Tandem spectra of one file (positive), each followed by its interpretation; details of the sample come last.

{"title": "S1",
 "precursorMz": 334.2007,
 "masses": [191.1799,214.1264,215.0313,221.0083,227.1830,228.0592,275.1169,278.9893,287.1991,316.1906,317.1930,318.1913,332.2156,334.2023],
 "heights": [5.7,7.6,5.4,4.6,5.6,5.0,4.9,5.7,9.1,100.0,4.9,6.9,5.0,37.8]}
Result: Neutral losses: H2O to 316.1906. C19H28NO4+; most likely C19H27NO4 as [M+H]+. No structure assigned. Retention time: 3.2 min.
Candidates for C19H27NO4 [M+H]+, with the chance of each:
- Drotebanol, COc1ccc2c(c1OC)C13CCN(C)C(C2)C1(O)CCC(O)C3 0.46
- not listed 0.54

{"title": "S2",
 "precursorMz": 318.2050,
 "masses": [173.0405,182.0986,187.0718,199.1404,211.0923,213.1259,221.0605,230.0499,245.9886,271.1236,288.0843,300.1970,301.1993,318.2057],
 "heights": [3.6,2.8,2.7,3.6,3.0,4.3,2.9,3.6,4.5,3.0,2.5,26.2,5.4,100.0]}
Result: Composition C19H28NO3+; not identified further. A better scan would help confirm this. Retention time: 3.4 min.

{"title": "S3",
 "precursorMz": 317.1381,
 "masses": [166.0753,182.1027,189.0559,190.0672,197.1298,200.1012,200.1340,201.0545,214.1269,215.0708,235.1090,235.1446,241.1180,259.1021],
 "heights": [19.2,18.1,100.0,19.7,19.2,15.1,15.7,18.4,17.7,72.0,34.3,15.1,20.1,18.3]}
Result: Tentative composition C18H21O5+. Some main peaks are unassigned, so the spectrum may be mixed. Retention time: 4.6 min.

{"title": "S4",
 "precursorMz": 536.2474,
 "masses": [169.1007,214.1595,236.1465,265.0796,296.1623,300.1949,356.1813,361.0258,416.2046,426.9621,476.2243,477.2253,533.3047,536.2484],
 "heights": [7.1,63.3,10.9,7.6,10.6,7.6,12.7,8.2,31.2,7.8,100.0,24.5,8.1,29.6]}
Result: Tentative composition C25H39NNaO10+. A better scan would help confirm this. Retention time: 5.7 min.

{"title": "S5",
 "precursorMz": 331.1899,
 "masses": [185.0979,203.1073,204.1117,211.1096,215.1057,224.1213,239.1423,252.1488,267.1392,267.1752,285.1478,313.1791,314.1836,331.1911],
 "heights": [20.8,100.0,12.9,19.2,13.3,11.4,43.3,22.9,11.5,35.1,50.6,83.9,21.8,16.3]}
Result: Neutral losses: H2O to 313.1791, C2H6O to 285.1478, CH2O2 + H2O to 267.1752. Fragments: 313.1791 C20H25O3+, 285.1478 C18H21O3+, 267.1752 C19H23O+, 239.1423 C17H19O+, 215.1057 C14H15O2+, 203.1073 C13H15O2+. [M+H]+ of C20H26O4; probably 15-Hydroxy-7-oxodehydroabietic acid, CC(C)(O)c1ccc2c(c1)C(=O)CC1C(C)(C(=O)O)CCCC21C or a near isomer. Likely class: Prenol lipids. Retention time: 4.9 min.
Candidates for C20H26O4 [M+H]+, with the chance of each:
- 15-Hydroxy-7-oxodehydroabietic acid, CC(C)(O)c1ccc2c(c1)C(=O)CC1C(C)(C(=O)O)CCCC21C 0.28
- not listed 0.72

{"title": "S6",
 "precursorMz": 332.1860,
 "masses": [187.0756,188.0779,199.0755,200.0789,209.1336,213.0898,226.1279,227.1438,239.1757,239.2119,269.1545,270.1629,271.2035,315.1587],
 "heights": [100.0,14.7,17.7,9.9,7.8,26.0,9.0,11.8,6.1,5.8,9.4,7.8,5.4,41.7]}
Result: Neutral losses: NH3 to 315.1587. C19H26NO4+; most likely C19H22O4 as [M+NH4]+. No structure assigned. Retention time: 5.0 min.
Candidates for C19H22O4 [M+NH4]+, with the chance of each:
- CC(=O)c1ccc2c(c1)C(=O)CC1C(C)(C(=O)O)CCCC21C 0.47
- not listed 0.53

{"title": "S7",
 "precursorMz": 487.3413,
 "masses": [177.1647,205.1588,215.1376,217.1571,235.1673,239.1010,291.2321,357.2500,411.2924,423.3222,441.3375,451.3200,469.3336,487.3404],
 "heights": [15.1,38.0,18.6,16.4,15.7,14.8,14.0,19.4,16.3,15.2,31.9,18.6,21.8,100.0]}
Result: Neutral losses: 2 H2O to 451.3200, CH2O2 to 441.3375. Composition C30H47O5+; not identified further. Retention time: 5.9 min.

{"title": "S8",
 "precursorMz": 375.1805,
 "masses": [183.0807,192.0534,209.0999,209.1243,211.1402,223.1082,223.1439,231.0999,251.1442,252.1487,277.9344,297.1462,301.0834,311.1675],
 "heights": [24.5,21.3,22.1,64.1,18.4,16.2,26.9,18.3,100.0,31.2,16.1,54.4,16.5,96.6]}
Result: Composition C21H27O6+; not identified further. A better scan would help confirm this. Some main peaks are unassigned, so the spectrum may be mixed. Retention time: 4.3 min.

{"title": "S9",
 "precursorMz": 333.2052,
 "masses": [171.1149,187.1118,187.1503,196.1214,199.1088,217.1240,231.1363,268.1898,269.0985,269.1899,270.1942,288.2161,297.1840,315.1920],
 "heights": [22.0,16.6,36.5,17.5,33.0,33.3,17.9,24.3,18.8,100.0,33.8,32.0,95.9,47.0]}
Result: Neutral losses: 2 H2O to 297.1840, CH2O2 + H2O to 269.1899. C20H29O4+; most likely C20H28O4 as [M+H]+. No structure assigned. Some main peaks are unassigned, so the spectrum may be mixed. Retention time: 5.4 min.

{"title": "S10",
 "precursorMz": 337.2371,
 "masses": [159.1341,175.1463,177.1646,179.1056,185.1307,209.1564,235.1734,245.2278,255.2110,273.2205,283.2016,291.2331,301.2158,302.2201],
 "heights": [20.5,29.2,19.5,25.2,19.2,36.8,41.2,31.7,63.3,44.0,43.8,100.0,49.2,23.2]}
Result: Neutral losses: 2 H2O to 301.2158, CH2O2 + H2O to 273.2205. Fragments: 301.2158 C20H29O2+, 255.2110 C19H27+. Composition C20H33O4+; not identified further. Retention time: 6.0 min.

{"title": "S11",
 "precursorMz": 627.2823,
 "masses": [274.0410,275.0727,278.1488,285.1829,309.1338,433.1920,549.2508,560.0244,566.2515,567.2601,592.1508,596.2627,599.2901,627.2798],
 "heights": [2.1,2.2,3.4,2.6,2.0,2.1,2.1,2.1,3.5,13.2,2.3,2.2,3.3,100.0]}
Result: Neutral losses: C2H4O2 to 567.2601. Tentative composition C35H39N4O7+. A better scan would help confirm this. Retention time: 6.0 min.
Candidates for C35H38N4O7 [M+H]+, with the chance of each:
- CCC1c2cc3[nH]c4c(c3C)C(=O)C(O)(C(=O)OC)c4c3nc(cc4[nH]c(cc(n2)C1C)c(C(C)=O)c4C)C(C)C3CCC(=O)O 0.11
- not listed 0.89

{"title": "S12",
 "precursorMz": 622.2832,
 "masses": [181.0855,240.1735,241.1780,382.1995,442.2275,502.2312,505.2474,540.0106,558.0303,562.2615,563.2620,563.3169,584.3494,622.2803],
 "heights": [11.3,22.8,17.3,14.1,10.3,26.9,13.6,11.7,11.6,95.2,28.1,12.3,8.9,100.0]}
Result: Neutral losses: C2H4O2 to 562.2615. Fragments: 442.2275 C18H36NO11+, 382.1995 C21H29NNaO4+, 241.1780 C12H26NaO3+, 240.1735 C17H22N+, 181.0855 C10H13O3+. Tentative composition C29H45NNaO12+. Retention time: 5.9 min.

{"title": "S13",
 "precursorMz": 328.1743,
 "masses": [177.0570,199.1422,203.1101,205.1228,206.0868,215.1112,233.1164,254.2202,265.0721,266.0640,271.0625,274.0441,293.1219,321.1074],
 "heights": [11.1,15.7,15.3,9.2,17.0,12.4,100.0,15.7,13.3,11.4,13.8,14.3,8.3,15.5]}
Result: Tentative composition C16H26NO6+. A better scan would help confirm this. Retention time: 3.5 min.

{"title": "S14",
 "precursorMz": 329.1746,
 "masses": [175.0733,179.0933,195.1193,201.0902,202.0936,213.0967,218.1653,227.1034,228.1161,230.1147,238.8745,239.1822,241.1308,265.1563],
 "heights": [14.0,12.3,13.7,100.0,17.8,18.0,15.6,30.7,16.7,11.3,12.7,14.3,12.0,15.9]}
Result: Composition C20H25O4+; not identified further. Some main peaks are unassigned, so the spectrum may be mixed. Retention time: 4.2 min.

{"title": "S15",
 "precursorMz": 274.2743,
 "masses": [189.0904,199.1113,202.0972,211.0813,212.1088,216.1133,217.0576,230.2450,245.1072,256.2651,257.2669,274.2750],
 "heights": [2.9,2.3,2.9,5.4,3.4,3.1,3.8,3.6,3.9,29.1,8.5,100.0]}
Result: Composition C16H36NO2+; not identified further. A better scan would help confirm this. Retention time: 5.3 min.

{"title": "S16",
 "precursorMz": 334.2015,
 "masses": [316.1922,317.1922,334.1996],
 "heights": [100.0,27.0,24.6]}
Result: Neutral losses: H2O to 316.1922. Composition C19H28NO4+; not identified further. A better scan would help confirm this. Retention time: 3.2 min.

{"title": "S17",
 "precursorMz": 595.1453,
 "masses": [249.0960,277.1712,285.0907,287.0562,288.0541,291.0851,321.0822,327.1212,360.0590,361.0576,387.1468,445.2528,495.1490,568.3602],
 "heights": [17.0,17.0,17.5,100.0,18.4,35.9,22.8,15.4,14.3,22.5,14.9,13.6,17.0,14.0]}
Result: Composition C30H27O13+; not identified further. A better scan would help confirm this. Retention time: 4.1 min.

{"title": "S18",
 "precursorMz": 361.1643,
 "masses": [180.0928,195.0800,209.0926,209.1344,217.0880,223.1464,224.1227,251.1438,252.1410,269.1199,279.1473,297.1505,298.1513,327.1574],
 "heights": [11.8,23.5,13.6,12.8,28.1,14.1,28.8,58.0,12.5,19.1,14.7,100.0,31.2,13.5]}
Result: Assigned ions: 251.1438 C18H19O+, 195.0800 C14H11O+. Tentative composition C20H25O6+. Retention time: 3.7 min.

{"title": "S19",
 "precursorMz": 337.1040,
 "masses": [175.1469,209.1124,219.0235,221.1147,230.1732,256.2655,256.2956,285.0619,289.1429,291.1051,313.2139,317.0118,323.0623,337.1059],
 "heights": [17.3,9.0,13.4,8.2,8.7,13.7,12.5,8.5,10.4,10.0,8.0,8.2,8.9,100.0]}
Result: Tentative composition C18H18NaO5+. This ion alone may not settle the call. Retention time: 6.1 min.

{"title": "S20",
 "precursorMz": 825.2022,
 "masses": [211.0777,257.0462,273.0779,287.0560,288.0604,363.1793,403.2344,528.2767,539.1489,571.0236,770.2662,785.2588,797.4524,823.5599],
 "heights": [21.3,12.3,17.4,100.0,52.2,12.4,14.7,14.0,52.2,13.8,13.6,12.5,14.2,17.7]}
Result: Tentative composition C43H37O17+. A better scan would help confirm this. Retention time: 5.7 min.

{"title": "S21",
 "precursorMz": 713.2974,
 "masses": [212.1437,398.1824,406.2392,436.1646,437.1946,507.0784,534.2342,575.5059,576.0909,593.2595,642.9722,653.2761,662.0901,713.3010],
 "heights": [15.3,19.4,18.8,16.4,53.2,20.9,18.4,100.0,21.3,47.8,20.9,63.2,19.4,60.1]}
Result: Neutral losses: C2H4O2 to 653.2761. Tentative composition C32H50NaO16+. A better scan would help confirm this. Some main peaks are unassigned, so the spectrum may be mixed. Retention time: 5.9 min.

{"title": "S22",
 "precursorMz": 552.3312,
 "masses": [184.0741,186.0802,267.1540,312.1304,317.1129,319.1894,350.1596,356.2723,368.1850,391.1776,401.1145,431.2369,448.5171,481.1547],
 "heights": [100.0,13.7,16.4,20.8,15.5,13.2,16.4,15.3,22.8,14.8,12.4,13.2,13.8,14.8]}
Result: Tentative composition C26H51NO9P+. A better scan would help confirm this. Retention time: 5.4 min.

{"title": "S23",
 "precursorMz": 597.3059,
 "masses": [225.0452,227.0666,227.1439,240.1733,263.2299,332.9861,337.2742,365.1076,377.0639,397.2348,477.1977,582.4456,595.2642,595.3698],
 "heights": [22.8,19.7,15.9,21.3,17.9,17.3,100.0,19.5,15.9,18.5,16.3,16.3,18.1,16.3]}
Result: Tentative composition C27H50O12P+. A better scan would help confirm this. Retention time: 5.9 min.

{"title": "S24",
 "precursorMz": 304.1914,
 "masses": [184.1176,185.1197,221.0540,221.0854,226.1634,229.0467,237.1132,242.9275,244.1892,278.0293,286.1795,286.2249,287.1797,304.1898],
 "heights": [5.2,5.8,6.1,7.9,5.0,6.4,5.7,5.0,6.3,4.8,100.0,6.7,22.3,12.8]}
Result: Tentative composition C18H26NO3+. A better scan would help confirm this. Retention time: 3.4 min.

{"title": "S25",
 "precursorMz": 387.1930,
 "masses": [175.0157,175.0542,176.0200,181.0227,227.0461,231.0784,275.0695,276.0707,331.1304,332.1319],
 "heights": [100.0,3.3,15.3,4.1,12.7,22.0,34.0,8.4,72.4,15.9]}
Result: Neutral losses: C4H8 to 331.1304. Tentative composition C19H32O6P+. Retention time: 5.7 min.
Candidates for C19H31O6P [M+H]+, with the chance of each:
- CC(C)(C)c1ccc(OP2(=O)OCC(CO)(CO)CO2)c(C(C)(C)C)c1 (in silico) 0.18
- not listed 0.82

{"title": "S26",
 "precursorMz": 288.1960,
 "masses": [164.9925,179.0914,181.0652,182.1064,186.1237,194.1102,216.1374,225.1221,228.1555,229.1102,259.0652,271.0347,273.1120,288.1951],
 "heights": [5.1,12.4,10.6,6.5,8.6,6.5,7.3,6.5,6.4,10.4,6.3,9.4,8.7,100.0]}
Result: Tentative composition C18H26NO2+. A better scan would help confirm this. Retention time: 3.7 min.

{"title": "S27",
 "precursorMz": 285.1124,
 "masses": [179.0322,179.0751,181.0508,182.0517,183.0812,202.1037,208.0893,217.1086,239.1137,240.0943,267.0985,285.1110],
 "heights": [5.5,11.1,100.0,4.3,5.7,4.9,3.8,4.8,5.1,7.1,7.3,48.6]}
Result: Composition C17H17O4+; not identified further. A better scan would help confirm this. Retention time: 6.0 min.

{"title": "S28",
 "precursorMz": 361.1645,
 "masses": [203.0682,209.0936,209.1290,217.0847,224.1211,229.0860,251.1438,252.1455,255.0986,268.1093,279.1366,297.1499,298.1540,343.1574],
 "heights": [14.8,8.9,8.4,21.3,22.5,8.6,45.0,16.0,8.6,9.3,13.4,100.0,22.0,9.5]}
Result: Composition C20H25O6+; not identified further. A better scan would help confirm this. Retention time: 3.7 min.

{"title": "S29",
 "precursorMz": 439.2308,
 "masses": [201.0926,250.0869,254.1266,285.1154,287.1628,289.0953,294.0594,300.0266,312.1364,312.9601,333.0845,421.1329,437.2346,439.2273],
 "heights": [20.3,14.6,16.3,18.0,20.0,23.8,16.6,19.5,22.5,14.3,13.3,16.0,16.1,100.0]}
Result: Tentative composition C21H36NaO8+. A better scan would help confirm this. Some main peaks are unassigned, so the spectrum may be mixed. Retention time: 3.9 min.

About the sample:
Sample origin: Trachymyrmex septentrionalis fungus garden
MS platform: maXis
Material: fungus garden
Method: C18 reversed phase, ESI, maXis Q-TOF
Extract: dichloromethane/methanol
Data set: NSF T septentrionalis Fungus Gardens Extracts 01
